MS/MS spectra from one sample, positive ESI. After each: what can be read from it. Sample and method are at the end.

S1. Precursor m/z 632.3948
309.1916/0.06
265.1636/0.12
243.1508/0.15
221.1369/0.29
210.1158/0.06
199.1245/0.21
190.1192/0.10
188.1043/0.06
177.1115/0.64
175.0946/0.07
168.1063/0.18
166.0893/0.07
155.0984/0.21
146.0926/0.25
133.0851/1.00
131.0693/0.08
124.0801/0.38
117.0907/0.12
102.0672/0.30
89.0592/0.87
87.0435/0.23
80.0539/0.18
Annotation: Fragments with one fitting formula: 117.0907 C6H13O2+, 89.0592 C4H9O2+, 87.0435 C4H7O2+. Often a marker: 89.0592 (polyethylene glycol unit); isomers are possible. Formula: undetermined. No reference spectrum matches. RT 4.6 min.

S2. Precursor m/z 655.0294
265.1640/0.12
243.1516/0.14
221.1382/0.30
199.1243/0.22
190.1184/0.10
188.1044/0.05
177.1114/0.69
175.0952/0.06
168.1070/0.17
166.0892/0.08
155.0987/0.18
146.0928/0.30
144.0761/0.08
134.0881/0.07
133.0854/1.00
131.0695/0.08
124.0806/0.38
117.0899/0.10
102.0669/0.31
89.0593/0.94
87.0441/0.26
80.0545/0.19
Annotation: Fragments with one fitting formula: 89.0593 C4H9O2+, 87.0441 C4H7O2+. Often a marker: 89.0593 (polyethylene glycol unit); isomers are possible. Formula: undetermined. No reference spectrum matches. RT 4.6 min.

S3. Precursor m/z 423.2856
423.2873/0.55 C20H43N2O5S+ precursor
387.2485/0.09
383.1222/0.07
353.0971/0.08
341.1225/0.06
339.2195/0.06 C16H35O5S+ (C4H8N2 lost)
300.1538/0.09
242.2397/0.07
241.2333/0.27
240.2305/1.00 C15H30NO+
213.1305/0.09 C12H21OS+
199.0905/0.07
186.9227/0.08
183.1696/0.07
175.0747/0.07 C11H11O2+
151.1101/0.06 C10H15O+
133.0868/0.19
132.0999/0.09
121.1035/0.07
109.0240/0.07
89.0586/0.06
80.0540/0.09
Annotation: [M+H]+ of C20H42N2O5S; probably CCCCCCCCCCCC(=O)NCCC[N+](C)(C)CC(O)CS(=O)(=O)[O-] or a near isomer. Class: Fatty Acyls. This scan alone may not settle the call. RT 4.6 min.
Candidates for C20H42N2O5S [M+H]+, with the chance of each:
  CCCCCCCCCCCC(=O)NCCC[N+](C)(C)CC(O)CS(=O)(=O)[O-] 0.72
  something else 0.28

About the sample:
Organism: Homo sapiens
Mass spectrometer: maXis impact HD
Method: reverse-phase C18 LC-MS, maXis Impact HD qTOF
Extract: 90% ethanol-water
Material: stool (fecal swab)
Study: American Gut Phase 1 - Metabolomics
Keywords: human, stool, fecal, metabolome
Accession: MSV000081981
